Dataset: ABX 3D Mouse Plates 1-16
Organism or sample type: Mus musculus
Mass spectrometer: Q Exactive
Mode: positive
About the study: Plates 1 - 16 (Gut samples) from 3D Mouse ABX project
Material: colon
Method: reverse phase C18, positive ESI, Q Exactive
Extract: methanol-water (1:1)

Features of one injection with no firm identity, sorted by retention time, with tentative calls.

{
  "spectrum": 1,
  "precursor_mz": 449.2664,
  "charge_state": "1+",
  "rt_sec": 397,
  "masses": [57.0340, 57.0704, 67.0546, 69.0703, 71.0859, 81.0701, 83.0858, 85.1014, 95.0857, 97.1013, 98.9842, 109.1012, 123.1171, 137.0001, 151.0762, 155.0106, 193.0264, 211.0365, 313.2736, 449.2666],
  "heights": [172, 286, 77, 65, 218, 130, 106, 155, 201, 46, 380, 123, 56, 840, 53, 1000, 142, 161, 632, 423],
  "annotation": ["C3H5O+", "C4H9+", "C5H7+", "C5H9+", "C5H11+", "C6H9+", "C6H11+", "C6H13+", "C7H11+", "C7H13+", "H4O4P+", "C8H13+", "C9H15+", "C3H6O4P+", "C9H11O2+", "C3H8O5P+", "C6H10O5P+", "C6H12O6P+", "C19H37O3+", "C22H42O7P+ (precursor)"]
}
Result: C22H42O7P+; most likely C22H41O7P as [M+H]+. No structure assigned. This ion alone may not settle the call. (p = 0.83)

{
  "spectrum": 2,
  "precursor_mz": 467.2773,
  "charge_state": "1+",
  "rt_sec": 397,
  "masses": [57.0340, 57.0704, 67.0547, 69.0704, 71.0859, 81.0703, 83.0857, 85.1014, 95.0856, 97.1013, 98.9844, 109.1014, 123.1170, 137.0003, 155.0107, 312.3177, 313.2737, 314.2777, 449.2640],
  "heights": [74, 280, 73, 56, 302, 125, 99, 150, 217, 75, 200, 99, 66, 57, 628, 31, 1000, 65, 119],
  "annotation": ["C3H5O+", "C4H9+", "C5H7+", "C5H9+", "C5H11+", "C6H9+", "C6H11+", "C6H13+", "C7H11+", "C7H13+", "H4O4P+", "C8H13+", "C9H15+", "C3H6O4P+", "C3H8O5P+", "", "C19H37O3+", "", ""]
}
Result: Best ion formula, uncertain: C22H44O8P+. (p = 0.68)

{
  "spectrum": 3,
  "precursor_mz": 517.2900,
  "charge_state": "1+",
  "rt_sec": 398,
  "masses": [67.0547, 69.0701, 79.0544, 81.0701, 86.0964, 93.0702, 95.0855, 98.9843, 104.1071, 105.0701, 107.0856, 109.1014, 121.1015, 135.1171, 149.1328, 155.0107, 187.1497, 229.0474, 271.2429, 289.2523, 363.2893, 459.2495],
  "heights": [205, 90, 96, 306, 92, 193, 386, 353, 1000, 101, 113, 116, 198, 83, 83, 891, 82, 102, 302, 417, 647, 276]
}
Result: Small ions: 149.1328 C11H17+, 135.1171 C10H15+, 121.1015 C9H13+, 109.1014 C8H13+, 107.0856 C8H11+, 105.0701 C8H9+, 104.1071 C5H14NO+, 95.0855 C7H11+, 93.0702 C7H9+, 86.0964 C5H12N+, 81.0701 C6H9+, 79.0544 C6H7+, 69.0701 C5H9+, 67.0547 C5H7+. Possible markers: 104.1071 (choline).
